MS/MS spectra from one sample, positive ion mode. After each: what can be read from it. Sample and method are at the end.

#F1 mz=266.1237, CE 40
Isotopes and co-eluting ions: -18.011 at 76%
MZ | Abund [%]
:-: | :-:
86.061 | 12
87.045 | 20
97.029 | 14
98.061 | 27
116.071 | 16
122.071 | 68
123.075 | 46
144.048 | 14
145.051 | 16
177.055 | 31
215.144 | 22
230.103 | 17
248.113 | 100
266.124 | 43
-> Tentatively 1-[(3-carboxypropyl)amino]-1-deoxy-fructofuranose, O=C(O)CCCNCC1(O)OC(CO)C(O)C1O or a related isomer (C10H19NO7, [M+H]+). RT = 1.6 min.
Candidates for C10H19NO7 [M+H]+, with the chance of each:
- 0.37 1-[(3-carboxypropyl)amino]-1-deoxy-fructofuranose, O=C(O)CCCNCC1(O)OC(CO)C(O)C1O
- 0.03 O=C(O)CCCNCC1(O)OCC(O)C(O)C1O
- 0.60 not listed
Annotated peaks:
- m/z 266.124 precursor
- m/z 248.113 C10H18NO6+ (H2O lost)
- m/z 230.103 C10H16NO5+ (2 H2O lost)
- m/z 177.055 C10H9O3+ (H11NO4 lost)
- m/z 116.071 C5H10NO2+ (C5H10O5 lost)
- m/z 98.061 C5H8NO+ (C5H12O6 lost)
- m/z 97.029 C5H5O2+ (C5H15NO5 lost)
- m/z 87.045 C4H7O2+ (C6H13NO5 lost)
- m/z 86.061 C4H8NO+ (C6H12O6 lost)

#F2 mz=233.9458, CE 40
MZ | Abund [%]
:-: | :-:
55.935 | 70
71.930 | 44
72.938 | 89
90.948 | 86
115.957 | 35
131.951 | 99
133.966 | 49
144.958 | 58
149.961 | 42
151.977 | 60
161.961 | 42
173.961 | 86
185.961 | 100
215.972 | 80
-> Likely inorganic or metal-containing ion. The spectrum may be mixed. RT = 1.6 min

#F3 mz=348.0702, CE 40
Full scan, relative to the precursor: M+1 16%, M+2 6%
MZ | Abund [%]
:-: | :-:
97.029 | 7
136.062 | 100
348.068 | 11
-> [M+H]+ of C10H14N5O7P, probably adenosine 5'-monophosphate, Nc1ncnc2c1ncn2C1OC(COP(=O)(O)O)C(O)C1O. Class: Purine nucleotides. RT = 1.6 min.
Candidates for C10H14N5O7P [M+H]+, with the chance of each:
- 0.79 adenosine 5'-monophosphate, Nc1ncnc2c1ncn2C1OC(COP(=O)(O)O)C(O)C1O
- 0.05 2'-Adenylic acid, Nc1ncnc2c1ncn2C1OC(CO)C(O)C1OP(=O)(O)O
- 0.04 3'-AMP, Nc1ncnc2c1ncn2C1OC(CO)C(OP(=O)(O)O)C1O
- 0.03 7-(5-O-phosphono-ribofuranosyl)-7H-purin-2-amine, N=c1nc2ncn(C3OC(COP(=O)(O)O)C(O)C3O)c2c[nH]1
- 0.09 not listed
Annotated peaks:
- m/z 348.068 precursor
- m/z 97.029 C5H5O2+

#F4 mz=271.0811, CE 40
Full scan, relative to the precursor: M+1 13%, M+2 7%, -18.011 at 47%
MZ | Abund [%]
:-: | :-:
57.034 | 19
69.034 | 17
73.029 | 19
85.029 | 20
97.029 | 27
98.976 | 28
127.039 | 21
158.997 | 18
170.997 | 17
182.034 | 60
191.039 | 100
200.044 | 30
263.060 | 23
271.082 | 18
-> Best ion formula, uncertain: C12H15O7+. This ion alone may not settle the call. Some main peaks are unassigned, so the spectrum may be mixed. RT = 1.6 min

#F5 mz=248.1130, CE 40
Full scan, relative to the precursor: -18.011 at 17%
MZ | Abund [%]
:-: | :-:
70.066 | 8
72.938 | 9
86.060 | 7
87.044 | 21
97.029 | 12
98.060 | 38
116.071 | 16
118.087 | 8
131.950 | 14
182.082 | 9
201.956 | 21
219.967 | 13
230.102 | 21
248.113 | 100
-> Composition C10H18NO6+; not identified further. A better scan would help confirm this. RT = 1.6 min.
Annotated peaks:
- m/z 248.113 precursor
- m/z 230.102 C10H16NO5+ (H2O lost)
- m/z 182.082 C9H12NO3+ (CH6O3 lost)
- m/z 118.087 C5H12NO2+ (C5H6O4 lost)
- m/z 116.071 C5H10NO2+ (C5H8O4 lost)
- m/z 98.060 C5H8NO+ (C5H10O5 lost)
- m/z 97.029 C5H5O2+ (C5H13NO4 lost)
- m/z 87.044 C4H7O2+ (C6H11NO4 lost)
- m/z 86.060 C4H8NO+ (C6H10O5 lost)
- m/z 70.066 C4H8N+ (C6H10O6 lost)

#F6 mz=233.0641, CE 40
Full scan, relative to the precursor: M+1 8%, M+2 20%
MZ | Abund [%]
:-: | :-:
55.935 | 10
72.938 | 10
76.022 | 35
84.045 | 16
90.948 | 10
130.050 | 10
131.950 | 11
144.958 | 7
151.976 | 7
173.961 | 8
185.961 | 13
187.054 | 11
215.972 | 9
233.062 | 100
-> Low-mass fragments fit 130.050 C5H8NO3+, 84.045 C4H6NO+. Commonly read as 84.045 (glutamate or glutamine fragment), though other structures fit. Formula: undetermined. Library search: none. RT = 1.6 min

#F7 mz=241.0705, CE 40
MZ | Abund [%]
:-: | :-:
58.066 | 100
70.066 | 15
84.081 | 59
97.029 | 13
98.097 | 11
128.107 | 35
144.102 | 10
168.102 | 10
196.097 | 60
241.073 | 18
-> Low-mass fragments fit 97.029 C5H5O2+, 70.066 C4H8N+, 58.066 C3H8N+. Commonly read as 70.066 (proline immonium), though other structures fit. Formula: undetermined. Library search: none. The spectrum may be mixed. RT = 1.6 min

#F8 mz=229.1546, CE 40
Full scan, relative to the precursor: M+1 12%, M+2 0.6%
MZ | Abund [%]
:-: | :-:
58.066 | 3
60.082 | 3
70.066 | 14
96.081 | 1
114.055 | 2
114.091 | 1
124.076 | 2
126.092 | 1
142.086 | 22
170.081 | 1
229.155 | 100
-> [M]+ of C11H21N2O3, probably Tmap, CC(C(=O)N1CCCC1C(=O)[O-])[N+](C)(C)C. Class: Carboxylic acids and derivatives. RT = 1.6 min.
Candidates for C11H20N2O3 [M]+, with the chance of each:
- 0.71 Tmap, CC(C(=O)N1CCCC1C(=O)[O-])[N+](C)(C)C
- 0.29 not listed
Annotated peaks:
- m/z 229.155 precursor
- m/z 170.081 C8H12NO3+ (C3H9N lost)
- m/z 142.086 C7H12NO2+ (C4H9NO lost)
- m/z 124.076 C7H10NO+ (C4H11NO2 lost)
- m/z 114.091 C6H12NO+ (C5H9NO2 lost)
- m/z 114.055 C5H8NO2+ (C6H13NO lost)
- m/z 70.066 C4H8N+ pyrrolinium (proline/pyrrolidine immonium)
- m/z 60.082 C3H10N+ protonated trimethylamine
- m/z 58.066 C3H8N+ (C8H13NO3 lost)

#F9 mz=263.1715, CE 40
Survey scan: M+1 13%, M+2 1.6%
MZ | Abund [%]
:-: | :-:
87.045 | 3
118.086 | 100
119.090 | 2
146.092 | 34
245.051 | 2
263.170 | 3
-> Candidate ion formulas, none certain: C10H23N4O4+ (75% of fragment height). Top candidate: [M+H]+ of C10H22N4O4. Assuming C10H23N4O4+: fragments: 146.092 C5H12N3O2+, 118.086 C5H12NO2+. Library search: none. RT = 1.6 min

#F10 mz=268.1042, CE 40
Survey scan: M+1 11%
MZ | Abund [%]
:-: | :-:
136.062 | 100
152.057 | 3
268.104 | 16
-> Likely Adenosine, Nc1ncnc2c1ncn2C1OC(CO)C(O)C1O or a close isomer (C10H13N5O4, [M+H]+). RT = 1.6 min.
Candidates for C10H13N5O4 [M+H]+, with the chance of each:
- 0.45 Adenosine, Nc1ncnc2c1ncn2C1OC(CO)C(O)C1O
- 0.55 not listed
Annotated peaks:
- m/z 268.104 precursor
- m/z 136.062 C5H6N5+ (C5H8O4 lost)

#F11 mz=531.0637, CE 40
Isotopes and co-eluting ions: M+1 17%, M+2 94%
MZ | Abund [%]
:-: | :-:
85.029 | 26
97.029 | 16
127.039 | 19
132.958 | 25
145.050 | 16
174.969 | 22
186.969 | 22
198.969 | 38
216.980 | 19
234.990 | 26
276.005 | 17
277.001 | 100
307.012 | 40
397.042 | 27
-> Low-mass fragments fit 127.039 C6H7O3+, 97.029 C5H5O2+, 85.029 C4H5O2+. Candidate ion formulas, none certain: C15H26NaO15P2+ (100% of fragment height). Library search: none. RT = 1.6 min

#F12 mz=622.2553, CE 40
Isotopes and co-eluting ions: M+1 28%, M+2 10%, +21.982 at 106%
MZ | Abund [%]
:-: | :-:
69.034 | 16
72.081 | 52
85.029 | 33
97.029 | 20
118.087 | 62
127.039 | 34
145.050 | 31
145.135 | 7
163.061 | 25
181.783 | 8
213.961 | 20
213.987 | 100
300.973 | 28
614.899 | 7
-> Low-mass fragments fit 163.061 C6H11O5+, 118.087 C5H12NO2+, 97.029 C5H5O2+, 85.029 C4H5O2+, 72.081 C4H10N+, 69.034 C4H5O+. Commonly read as 163.061 (hexose oxonium), though other structures fit. Formula: undetermined. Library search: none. RT = 1.6 min

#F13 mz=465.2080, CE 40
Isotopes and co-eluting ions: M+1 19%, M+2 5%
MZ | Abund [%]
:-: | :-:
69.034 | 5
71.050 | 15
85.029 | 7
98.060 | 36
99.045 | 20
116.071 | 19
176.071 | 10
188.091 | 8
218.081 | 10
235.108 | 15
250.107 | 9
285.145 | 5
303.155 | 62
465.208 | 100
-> Tentatively COC1=C(NC(CCC(N)=O)COC2OC(CO)C(O)C(O)C2O)CC(O)(CO)CC1=O or a related isomer (C19H32N2O11, [M+H]+). RT = 1.6 min.
Candidates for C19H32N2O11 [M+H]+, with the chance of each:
- 0.26 COC1=C(NC(CCC(N)=O)COC2OC(CO)C(O)C(O)C2O)CC(O)(CO)CC1=O
- 0.13 COC1=C(NC(CCC(N)=O)COC2C(CO)OC(O)C(O)C2O)CC(O)(CO)CC1=O
- 0.61 not listed
Annotated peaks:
- m/z 465.208 precursor
- m/z 303.155 C13H23N2O6+ (C6H10O5 lost)
- m/z 285.145 C13H21N2O5+ (C6H12O6 lost)
- m/z 235.108 C12H15N2O3+
- m/z 218.081 C12H12NO3+
- m/z 188.091 C8H14NO4+
- m/z 176.071 C10H10NO2+
- m/z 116.071 C5H10NO2+
- m/z 99.045 C5H7O2+
- m/z 98.060 C5H8NO+
- m/z 85.029 C4H5O2+
- m/z 71.050 C4H7O+
- m/z 69.034 C4H5O+

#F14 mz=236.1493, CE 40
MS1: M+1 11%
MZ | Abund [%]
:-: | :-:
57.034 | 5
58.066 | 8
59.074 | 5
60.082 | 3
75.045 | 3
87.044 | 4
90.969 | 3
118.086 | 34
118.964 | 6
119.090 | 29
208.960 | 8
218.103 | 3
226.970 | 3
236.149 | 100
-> Best ion formula, uncertain: C10H22NO5+. RT = 1.6 min.
Annotated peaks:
- m/z 236.149 precursor
- m/z 118.086 C5H12NO2+ (C5H10O3 lost)
- m/z 87.044 C4H7O2+ (C6H15NO3 lost)
- m/z 75.045 C3H7O2+ (C7H15NO3 lost)
- m/z 60.082 C3H10N+ (C7H12O5 lost)
- m/z 58.066 C3H8N+ (C7H14O5 lost)
- m/z 57.034 C3H5O+ (C7H17NO4 lost)

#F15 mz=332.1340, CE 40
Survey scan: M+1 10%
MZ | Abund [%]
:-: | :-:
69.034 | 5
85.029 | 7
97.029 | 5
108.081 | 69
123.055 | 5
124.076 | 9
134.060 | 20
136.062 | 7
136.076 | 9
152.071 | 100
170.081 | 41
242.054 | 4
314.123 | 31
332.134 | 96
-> Tentatively Pyridoxine + O-Hex, Cc1ncc(COC2OC(CO)C(O)C(O)C2O)c(CO)c1O or a related isomer (C14H21NO8, [M+H]+). RT = 1.6 min.
Candidates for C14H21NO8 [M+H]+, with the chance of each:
- 0.24 Pyridoxine + O-Hex, Cc1ncc(COC2OC(CO)C(O)C(O)C2O)c(CO)c1O
- 0.06 Cc1ncc(COCC2OC(O)C(O)C(O)C2O)c(CO)c1O
- 0.04 Cc1ncc(COC2(CO)OC(CO)C(O)C2O)c(CO)c1O
- 0.66 not listed
Annotated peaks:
- m/z 332.134 precursor
- m/z 314.123 C14H20NO7+ (H2O lost)
- m/z 170.081 C8H12NO3+ (C6H10O5 lost)
- m/z 152.071 C8H10NO2+ (C6H12O6 lost)
- m/z 136.076 C8H10NO+ (C6H12O7 lost)
- m/z 136.062 C4H10NO4+ (C10H12O4 lost)
- m/z 134.060 C8H8NO+ (C6H14O7 lost)
- m/z 124.076 C7H10NO+
- m/z 108.081 C7H10N+
- m/z 97.029 C5H5O2+
- m/z 85.029 C4H5O2+
- m/z 69.034 C4H5O+

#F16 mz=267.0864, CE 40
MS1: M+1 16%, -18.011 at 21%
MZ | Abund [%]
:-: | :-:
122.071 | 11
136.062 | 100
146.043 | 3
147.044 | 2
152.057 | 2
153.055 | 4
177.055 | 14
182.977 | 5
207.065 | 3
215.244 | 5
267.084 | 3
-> Best ion formula, uncertain: C13H15O6+. This ion alone may not settle the call. Some main peaks are unassigned, so the spectrum may be mixed. RT = 1.6 min

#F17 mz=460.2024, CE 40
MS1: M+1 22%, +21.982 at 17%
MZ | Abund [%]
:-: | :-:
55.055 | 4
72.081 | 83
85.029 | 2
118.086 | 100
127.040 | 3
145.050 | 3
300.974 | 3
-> Best ion formula, uncertain: C17H34NO13+. This ion alone may not settle the call. RT = 1.6 min.
Annotated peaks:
- m/z 118.086 C5H12NO2+
- m/z 72.081 C4H10N+
- m/z 55.055 C4H7+

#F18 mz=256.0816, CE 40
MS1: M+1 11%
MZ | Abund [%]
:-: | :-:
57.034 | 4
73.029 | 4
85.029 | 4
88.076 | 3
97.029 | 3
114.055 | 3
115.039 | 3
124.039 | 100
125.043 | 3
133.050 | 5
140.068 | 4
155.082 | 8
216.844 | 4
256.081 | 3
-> [M]+ of C11H14NO6, probably ribosylnicotinic acid, O=C([O-])c1ccc[n+](C2OC(CO)C(O)C2O)c1. RT = 1.6 min.
Candidates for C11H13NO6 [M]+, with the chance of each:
- 0.82 ribosylnicotinic acid, O=C([O-])c1ccc[n+](C2OC(CO)C(O)C2O)c1
- 0.18 not listed
Annotated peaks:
- m/z 256.081 precursor
- m/z 133.050 C5H9O4+ from *C1OC(CO)C(O)C1O
- m/z 124.039 C6H6NO2+ from *[n+]1cccc(C(=O)[O-])c1
- m/z 85.029 C4H5O2+ (C7H9NO4 lost)
- m/z 57.034 C3H5O+ (C8H9NO5 lost)

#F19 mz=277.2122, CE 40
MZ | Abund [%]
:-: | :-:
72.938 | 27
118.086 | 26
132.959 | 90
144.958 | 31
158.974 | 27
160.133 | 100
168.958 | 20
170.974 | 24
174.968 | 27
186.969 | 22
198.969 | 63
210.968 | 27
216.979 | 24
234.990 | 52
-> Low-mass fragments fit 118.086 C5H12NO2+. Formula: undetermined. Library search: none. The spectrum may be mixed. RT = 1.6 min

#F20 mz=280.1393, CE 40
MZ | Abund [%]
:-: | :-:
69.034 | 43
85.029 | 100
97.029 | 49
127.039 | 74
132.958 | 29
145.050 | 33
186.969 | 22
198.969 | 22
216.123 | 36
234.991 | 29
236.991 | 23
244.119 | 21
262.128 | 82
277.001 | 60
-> Ion C11H22NO7+, likely [M+H]+ of C11H21NO7; structure open. The spectrum may be mixed. RT = 1.6 min.
Annotated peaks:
- m/z 262.128 C11H20NO6+ (H2O lost)
- m/z 244.119 C11H18NO5+ (2 H2O lost)
- m/z 216.123 C10H18NO4+ (CH2O2 + H2O lost)
- m/z 145.050 C6H9O4+ (C5H13NO3 lost)
- m/z 127.039 C6H7O3+ (C5H15NO4 lost)
- m/z 97.029 C5H5O2+ (C6H17NO5 lost)
- m/z 85.029 C4H5O2+ (C7H17NO5 lost)
- m/z 69.034 C4H5O+

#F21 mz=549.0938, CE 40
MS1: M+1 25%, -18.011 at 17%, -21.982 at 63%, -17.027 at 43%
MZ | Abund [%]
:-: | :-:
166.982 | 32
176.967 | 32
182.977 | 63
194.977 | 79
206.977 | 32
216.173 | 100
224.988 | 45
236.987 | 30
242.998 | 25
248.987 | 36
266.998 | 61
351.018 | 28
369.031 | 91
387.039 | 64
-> Losses from the precursor: C6H12O6 to 369.031, C12H20O10 to 224.988. Formula: undetermined. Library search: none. RT = 1.6 min

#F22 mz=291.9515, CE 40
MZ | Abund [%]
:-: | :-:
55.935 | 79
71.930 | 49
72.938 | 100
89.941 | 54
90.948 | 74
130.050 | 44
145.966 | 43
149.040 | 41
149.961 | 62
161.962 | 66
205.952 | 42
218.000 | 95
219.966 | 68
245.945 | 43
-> Likely inorganic or metal-containing ion. RT = 1.6 min

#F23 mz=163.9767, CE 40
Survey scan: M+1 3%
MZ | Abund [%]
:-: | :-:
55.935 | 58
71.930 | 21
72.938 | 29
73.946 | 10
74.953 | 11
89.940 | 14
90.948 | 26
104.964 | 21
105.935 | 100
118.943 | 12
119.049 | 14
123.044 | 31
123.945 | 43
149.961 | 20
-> Likely inorganic or metal-containing ion. RT = 1.6 min

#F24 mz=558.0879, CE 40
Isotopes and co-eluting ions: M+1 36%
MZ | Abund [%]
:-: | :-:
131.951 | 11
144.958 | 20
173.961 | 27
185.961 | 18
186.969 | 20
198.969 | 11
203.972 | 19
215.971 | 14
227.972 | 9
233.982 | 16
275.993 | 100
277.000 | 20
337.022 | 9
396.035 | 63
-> Likely inorganic or metal-containing ion. RT = 1.6 min

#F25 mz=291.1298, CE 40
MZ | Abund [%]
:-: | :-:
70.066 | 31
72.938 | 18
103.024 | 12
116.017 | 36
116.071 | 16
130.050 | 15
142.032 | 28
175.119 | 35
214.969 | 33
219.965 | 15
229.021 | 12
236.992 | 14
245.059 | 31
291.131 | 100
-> Best ion formula, uncertain: C10H19N4O6+. The call may need more than this one scan. The spectrum may be mixed. RT = 1.6 min

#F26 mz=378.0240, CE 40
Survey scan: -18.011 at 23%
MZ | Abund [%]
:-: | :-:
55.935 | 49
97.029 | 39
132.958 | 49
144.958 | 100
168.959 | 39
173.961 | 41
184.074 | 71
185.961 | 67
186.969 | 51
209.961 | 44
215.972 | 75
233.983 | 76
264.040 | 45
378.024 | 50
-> Likely inorganic or metal-containing ion. RT = 1.7 min

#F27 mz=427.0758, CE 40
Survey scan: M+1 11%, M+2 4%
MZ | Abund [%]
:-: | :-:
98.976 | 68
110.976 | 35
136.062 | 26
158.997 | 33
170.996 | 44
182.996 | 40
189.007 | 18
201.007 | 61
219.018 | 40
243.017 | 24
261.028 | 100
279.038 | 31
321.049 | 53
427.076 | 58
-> Candidate ion formulas, none certain: C19H20N2NaO4S2+ (100% of fragment height). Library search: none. RT = 1.7 min

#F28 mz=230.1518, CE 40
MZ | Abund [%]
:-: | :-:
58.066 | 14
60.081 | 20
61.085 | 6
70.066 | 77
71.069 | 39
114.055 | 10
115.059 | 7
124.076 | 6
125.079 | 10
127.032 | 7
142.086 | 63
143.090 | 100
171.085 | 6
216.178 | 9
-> Low-mass fragments fit 114.055 C5H8NO2+, 70.066 C4H8N+, 60.081 C3H10N+, 58.066 C3H8N+. Commonly read as 70.066 (proline immonium), though other structures fit. Formula: undetermined. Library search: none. The spectrum may be mixed. RT = 1.7 min

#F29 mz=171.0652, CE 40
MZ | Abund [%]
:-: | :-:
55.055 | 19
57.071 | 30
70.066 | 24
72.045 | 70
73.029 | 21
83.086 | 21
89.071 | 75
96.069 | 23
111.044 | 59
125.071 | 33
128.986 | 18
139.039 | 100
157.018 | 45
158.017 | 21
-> Losses from the precursor: CH4O to 139.039, C2H4O2 to 111.044. Low-mass fragments fit 111.044 C6H7O2+, 89.071 C3H9N2O+, 83.086 C6H11+, 73.029 C3H5O2+, 57.071 C4H9+, 55.055 C4H7+. Formula: undetermined. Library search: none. The spectrum may be mixed. RT = 1.7 min

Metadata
Species: Triticum aestivum
Mass spectrometer: Thermo Q Exactive HF-X Orbitrap
Method: positive polarity, C18
Material: grain
Extract: 80% methanol
Strain: Zhoumai 22
Sample metadata: chromatography: Reversed phase; Thermo Hypersil GOLD C18 (100 x 2.1mm, 1.9um); sample source: wheat grains
Data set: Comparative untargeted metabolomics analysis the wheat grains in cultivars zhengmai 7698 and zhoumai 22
